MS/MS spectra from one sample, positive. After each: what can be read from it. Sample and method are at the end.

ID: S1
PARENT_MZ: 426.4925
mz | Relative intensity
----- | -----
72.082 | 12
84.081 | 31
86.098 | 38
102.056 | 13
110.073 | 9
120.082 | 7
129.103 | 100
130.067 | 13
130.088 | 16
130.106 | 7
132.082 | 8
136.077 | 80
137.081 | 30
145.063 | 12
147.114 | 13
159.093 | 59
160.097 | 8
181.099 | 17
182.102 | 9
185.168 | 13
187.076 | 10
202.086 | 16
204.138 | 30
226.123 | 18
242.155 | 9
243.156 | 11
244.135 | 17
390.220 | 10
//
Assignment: Fragments with one fitting formula: 86.098 C5H12N+, 84.081 C5H10N+, 72.082 C4H10N+. Possible markers: 86.098 (leucine or isoleucine immonium), 84.081 (lysine or pipecolate immonium). Elutes at 2.9 min.

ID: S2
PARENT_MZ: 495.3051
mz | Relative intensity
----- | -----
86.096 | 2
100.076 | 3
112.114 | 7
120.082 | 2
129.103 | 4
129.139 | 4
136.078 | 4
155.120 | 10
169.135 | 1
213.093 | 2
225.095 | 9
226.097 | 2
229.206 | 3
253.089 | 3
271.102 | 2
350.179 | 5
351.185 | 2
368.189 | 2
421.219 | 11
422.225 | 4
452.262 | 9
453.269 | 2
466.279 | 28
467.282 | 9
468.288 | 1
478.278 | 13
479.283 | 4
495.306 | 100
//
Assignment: Neutral losses: NH3 to 478.278. Fragments with one fitting formula: 129.139 C7H17N2+, 100.076 C5H10NO+, 86.096 C5H12N+. Candidate ion formulas, none certain: C26H43N2O7+ (81% of fragment height). Elutes at 2.8 min.

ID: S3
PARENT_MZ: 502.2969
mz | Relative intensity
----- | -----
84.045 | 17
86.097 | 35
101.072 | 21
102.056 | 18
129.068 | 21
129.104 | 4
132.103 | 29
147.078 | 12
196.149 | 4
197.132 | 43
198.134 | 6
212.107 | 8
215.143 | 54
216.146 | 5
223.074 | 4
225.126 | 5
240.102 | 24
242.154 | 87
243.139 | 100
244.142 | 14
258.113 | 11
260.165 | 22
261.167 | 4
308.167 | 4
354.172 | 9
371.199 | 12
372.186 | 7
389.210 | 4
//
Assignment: Fragments with one fitting formula: 101.072 C4H9N2O+, 86.097 C5H12N+, 84.045 C4H6NO+. Possible markers: 86.097 (leucine or isoleucine immonium), 84.045 (glutamate or glutamine fragment). Elutes at 2.8 min.

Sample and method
Source: Mus musculus
MS platform: impact
Study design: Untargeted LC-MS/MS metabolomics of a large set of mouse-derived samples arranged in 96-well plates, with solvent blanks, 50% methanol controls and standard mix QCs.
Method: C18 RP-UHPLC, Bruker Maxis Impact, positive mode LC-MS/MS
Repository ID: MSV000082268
